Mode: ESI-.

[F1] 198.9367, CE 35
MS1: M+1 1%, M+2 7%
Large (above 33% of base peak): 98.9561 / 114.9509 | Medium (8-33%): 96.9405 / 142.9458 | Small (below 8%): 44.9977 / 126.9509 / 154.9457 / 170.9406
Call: Likely inorganic or metal-containing ion. (p = 0.80). RT 5.4 min.

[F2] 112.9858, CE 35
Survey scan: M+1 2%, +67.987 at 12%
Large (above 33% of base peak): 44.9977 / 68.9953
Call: [M-H]- of C2HF3O2, probably Trifluoroacetic acid, O=C(O)C(F)(F)F. (p = 0.81). RT 5.4 min.
Ranked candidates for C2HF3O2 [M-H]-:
Trifluoroacetic acid, O=C(O)C(F)(F)F 0.81
not listed 0.19
Annotated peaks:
68.9953 CF3-

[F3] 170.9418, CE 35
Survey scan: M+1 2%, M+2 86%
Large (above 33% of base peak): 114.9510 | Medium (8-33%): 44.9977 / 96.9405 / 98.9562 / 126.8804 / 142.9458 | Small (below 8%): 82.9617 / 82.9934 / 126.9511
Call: Likely inorganic or metal-containing ion. (p = 0.80). RT 5.4 min.

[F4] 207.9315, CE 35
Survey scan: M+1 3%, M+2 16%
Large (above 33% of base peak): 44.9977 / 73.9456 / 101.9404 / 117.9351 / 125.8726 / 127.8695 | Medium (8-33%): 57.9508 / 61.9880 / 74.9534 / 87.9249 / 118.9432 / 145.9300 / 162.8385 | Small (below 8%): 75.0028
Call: Likely inorganic or metal-containing ion. (p = 0.80). RT 5.5 min.

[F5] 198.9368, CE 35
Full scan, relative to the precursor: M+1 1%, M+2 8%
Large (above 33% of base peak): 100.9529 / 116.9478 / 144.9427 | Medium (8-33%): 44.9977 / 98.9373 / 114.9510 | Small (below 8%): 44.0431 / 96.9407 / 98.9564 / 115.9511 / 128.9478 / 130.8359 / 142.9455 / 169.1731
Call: Likely inorganic or metal-containing ion. (p = 0.80). RT 5.5 min.

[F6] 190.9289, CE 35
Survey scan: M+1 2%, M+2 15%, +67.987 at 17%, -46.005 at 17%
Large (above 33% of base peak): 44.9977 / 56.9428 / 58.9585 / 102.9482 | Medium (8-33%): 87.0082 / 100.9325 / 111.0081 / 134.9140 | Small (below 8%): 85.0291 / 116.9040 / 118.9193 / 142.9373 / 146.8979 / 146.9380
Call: Likely inorganic or metal-containing ion. (p = 0.80). RT 5.5 min.

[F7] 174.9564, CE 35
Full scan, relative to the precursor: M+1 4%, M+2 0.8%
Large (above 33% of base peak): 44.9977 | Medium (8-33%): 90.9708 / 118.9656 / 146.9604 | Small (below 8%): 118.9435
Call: Likely inorganic or metal-containing ion. (p = 0.80). RT 5.5 min.

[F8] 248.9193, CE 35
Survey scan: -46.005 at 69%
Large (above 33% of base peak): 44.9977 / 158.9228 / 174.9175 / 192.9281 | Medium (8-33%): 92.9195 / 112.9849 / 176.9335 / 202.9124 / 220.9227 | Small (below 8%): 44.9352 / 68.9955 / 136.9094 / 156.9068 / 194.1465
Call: Likely inorganic or metal-containing ion. (p = 0.80). RT 5.5 min.

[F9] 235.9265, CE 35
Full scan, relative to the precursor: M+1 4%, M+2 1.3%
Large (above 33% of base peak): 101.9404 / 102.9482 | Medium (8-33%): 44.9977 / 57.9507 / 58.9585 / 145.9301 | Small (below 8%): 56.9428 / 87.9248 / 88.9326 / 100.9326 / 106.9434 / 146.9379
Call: Likely inorganic or metal-containing ion. (p = 0.80). RT 5.5 min.

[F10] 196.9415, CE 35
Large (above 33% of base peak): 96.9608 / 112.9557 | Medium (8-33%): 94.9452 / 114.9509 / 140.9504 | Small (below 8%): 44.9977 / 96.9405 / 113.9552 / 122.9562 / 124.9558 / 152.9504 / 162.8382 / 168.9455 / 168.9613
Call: Likely inorganic or metal-containing ion. (p = 0.80). RT 5.5 min.

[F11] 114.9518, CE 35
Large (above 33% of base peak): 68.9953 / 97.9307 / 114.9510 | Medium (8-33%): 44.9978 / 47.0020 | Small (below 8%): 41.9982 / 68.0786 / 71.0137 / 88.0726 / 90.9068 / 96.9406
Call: Mass differences fit H2O to 96.9406. No confident formula. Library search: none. RT 5.5 min.

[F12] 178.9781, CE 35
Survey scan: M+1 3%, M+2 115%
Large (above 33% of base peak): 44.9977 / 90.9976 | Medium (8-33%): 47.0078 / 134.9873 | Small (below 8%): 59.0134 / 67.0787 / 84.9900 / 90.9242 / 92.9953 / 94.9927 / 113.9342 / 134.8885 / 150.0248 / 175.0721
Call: Mass differences fit CO2 to 134.9873. No confident formula. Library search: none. RT 5.5 min.

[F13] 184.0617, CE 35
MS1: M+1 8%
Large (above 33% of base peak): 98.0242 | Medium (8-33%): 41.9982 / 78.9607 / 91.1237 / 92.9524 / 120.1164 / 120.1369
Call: Best ion formula, uncertain: C8H10NO4-. (p = 0.79). RT 5.5 min.
Ranked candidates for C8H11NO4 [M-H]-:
4-(2,5-dioxopyrrolidin-1-yl)butanoic acid, O=C(O)CCCN1C(=O)CCC1=O 0.08
CNC1C(=O)C=C(CO)C(O)C1=O (in silico) 0.04
not listed 0.88
Annotated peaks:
41.9982 CNO-
98.0242 C4H4NO2-

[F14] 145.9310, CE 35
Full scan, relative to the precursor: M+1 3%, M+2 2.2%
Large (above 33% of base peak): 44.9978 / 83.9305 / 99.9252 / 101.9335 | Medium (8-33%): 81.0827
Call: Likely inorganic or metal-containing ion. (p = 0.80). RT 5.5 min.

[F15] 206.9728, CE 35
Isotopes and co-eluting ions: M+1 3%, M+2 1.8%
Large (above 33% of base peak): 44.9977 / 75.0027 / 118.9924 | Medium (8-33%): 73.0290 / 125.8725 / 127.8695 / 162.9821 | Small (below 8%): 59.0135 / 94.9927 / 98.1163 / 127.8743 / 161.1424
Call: Mass differences fit CO2 to 162.9821. No confident formula. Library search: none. RT 5.5 min.

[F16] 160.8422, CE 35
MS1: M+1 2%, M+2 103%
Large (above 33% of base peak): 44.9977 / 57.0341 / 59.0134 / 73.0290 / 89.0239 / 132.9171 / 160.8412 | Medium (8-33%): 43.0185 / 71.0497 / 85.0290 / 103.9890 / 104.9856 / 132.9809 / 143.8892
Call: No confident formula. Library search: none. RT 5.5 min.

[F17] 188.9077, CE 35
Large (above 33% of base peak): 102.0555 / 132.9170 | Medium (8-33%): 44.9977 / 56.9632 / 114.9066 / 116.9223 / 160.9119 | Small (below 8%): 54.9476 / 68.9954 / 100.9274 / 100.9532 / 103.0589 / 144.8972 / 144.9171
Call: Likely inorganic or metal-containing ion. (p = 0.80). RT 5.5 min.

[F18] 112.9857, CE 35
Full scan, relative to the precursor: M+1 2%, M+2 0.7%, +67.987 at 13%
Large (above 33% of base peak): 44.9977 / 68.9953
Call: [M-H]- of C2HF3O2, probably Trifluoroacetic acid, O=C(O)C(F)(F)F. Class: Carboxylic acids and derivatives. (p = 0.81). RT 5.5 min.
Ranked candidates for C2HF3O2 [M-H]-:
Trifluoroacetic acid, O=C(O)C(F)(F)F 0.81
not listed 0.19
Annotated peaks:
68.9953 CF3-

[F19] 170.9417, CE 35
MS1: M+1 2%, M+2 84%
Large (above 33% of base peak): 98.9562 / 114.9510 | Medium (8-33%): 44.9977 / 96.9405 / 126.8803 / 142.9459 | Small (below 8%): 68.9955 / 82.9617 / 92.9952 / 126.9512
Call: Likely inorganic or metal-containing ion. (p = 0.80). RT 5.5 min.

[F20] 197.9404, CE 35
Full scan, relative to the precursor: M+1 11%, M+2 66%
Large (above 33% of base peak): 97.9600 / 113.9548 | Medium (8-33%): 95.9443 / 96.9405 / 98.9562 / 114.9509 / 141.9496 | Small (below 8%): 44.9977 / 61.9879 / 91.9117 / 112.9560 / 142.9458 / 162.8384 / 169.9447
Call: Likely inorganic or metal-containing ion. (p = 0.80). RT 5.5 min.

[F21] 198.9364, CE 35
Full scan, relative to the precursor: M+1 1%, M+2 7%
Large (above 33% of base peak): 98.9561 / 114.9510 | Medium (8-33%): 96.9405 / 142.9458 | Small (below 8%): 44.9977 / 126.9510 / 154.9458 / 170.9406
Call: Likely inorganic or metal-containing ion. (p = 0.80). RT 5.5 min.

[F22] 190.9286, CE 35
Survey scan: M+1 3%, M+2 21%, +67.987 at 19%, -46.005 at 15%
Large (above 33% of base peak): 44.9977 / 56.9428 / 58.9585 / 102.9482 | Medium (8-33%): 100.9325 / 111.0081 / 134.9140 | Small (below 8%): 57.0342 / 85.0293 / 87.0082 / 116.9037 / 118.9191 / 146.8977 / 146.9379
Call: Likely inorganic or metal-containing ion. (p = 0.80). RT 5.5 min.

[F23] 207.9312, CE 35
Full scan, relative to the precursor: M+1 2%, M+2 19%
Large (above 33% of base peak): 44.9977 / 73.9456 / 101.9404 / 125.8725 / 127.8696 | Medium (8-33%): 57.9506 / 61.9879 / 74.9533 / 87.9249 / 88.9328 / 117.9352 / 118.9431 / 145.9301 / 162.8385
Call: Likely inorganic or metal-containing ion. (p = 0.80). RT 5.5 min.

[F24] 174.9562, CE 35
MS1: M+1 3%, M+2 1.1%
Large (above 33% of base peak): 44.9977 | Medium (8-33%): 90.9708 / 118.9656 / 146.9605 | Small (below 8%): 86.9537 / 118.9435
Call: Likely inorganic or metal-containing ion. (p = 0.80). RT 5.5 min.

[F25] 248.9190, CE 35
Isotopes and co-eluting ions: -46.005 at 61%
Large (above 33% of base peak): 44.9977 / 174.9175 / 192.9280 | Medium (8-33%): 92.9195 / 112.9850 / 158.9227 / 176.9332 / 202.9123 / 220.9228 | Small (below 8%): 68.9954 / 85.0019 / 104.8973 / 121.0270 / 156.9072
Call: Likely inorganic or metal-containing ion. (p = 0.80). RT 5.5 min.

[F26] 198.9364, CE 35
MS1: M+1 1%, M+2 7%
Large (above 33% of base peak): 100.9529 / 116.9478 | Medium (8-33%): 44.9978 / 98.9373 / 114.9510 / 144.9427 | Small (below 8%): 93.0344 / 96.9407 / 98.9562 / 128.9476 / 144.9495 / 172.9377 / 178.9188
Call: Likely inorganic or metal-containing ion. (p = 0.80). RT 5.5 min.

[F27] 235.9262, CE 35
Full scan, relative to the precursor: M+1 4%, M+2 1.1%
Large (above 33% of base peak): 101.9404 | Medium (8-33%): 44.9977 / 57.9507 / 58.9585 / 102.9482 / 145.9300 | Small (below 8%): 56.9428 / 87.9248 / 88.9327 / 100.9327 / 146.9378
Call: Likely inorganic or metal-containing ion. (p = 0.80). RT 5.5 min.

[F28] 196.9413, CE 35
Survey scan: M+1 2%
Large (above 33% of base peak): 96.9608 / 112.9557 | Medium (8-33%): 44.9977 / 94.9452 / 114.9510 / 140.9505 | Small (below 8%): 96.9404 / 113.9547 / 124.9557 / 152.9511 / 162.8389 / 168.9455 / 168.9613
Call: Likely inorganic or metal-containing ion. (p = 0.80). RT 5.5 min.

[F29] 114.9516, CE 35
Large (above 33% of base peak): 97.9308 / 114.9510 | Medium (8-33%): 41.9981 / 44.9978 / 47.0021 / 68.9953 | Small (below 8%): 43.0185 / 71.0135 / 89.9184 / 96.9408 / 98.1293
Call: Mass differences fit H2O to 96.9408. No confident formula. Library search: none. RT 5.5 min.

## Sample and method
Source: Homo sapiens
Mass spectrometer: Thermo Orbitrap Fusion Lumos Tribrid
Preparation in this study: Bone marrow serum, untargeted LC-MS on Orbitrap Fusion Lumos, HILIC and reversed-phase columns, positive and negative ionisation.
Treatment: CD19 CAR T cell therapy
Time: day 28 after CAR T infusion
Clinical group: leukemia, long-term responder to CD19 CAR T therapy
Method: reversed-phase negative
Material: bone marrow serum
Study: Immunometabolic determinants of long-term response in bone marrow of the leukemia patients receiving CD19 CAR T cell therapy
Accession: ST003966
